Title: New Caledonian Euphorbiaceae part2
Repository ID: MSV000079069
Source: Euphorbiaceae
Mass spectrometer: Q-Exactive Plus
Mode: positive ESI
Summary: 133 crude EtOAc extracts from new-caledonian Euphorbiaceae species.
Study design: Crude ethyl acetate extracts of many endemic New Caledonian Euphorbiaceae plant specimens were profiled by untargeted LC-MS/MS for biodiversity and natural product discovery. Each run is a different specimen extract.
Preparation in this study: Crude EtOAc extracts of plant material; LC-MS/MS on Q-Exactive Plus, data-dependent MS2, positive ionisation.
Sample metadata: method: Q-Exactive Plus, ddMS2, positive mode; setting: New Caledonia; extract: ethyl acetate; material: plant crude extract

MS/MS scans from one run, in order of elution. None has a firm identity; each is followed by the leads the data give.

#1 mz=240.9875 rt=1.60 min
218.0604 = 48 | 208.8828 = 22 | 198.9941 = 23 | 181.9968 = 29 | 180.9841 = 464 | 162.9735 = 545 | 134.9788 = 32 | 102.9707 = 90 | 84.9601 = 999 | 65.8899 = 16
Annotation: Likely inorganic or metal-containing ion.

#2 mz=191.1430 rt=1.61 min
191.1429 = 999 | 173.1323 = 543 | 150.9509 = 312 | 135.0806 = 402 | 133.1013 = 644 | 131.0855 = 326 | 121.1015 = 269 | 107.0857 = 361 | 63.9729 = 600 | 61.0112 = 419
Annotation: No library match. Formula: undetermined. By mass alone: 173.1323 C13H17+, 135.0806 C9H11O+, 131.0855 C10H11+, 107.0857 C8H11+.

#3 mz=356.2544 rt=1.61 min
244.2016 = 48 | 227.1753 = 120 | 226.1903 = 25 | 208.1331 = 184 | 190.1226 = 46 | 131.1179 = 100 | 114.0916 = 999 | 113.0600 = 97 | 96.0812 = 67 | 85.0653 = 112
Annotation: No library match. Formula: undetermined. By mass alone: 131.1179 C6H15N2O+, 114.0916 C6H12NO+, 113.0600 C6H9O2+, 96.0812 C6H10N+, 85.0653 C5H9O+.

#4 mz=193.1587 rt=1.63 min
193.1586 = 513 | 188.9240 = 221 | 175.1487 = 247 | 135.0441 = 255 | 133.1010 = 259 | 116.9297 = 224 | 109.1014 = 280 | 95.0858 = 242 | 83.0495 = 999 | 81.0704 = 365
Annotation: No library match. Formula: undetermined. By mass alone: 109.1014 C8H13+, 95.0858 C7H11+, 83.0495 C5H7O+, 81.0704 C6H9+.

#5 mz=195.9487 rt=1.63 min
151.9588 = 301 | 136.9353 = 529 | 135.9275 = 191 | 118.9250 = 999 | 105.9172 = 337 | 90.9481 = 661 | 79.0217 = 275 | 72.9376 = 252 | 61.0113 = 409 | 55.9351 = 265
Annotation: Likely inorganic or metal-containing ion.

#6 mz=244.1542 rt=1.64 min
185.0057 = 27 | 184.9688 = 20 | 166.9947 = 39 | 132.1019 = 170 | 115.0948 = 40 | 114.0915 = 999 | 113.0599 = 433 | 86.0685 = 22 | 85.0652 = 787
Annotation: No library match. Formula: undetermined. By mass alone: 132.1019 C6H14NO2+, 114.0915 C6H12NO+, 113.0599 C6H9O2+, 85.0652 C5H9O+.

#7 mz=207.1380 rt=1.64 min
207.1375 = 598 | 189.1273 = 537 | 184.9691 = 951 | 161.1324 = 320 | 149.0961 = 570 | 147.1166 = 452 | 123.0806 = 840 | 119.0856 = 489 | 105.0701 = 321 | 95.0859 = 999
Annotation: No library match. Formula: undetermined. By mass alone: 161.1324 C12H17+, 149.0961 C10H13O+, 147.1166 C11H15+, 123.0806 C8H11O+, 119.0856 C9H11+, 105.0701 C8H9+, 95.0859 C7H11+.

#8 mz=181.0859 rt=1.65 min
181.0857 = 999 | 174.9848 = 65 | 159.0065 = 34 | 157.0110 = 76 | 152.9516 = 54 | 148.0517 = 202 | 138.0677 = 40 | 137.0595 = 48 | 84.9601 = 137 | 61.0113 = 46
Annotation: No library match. Formula: undetermined.
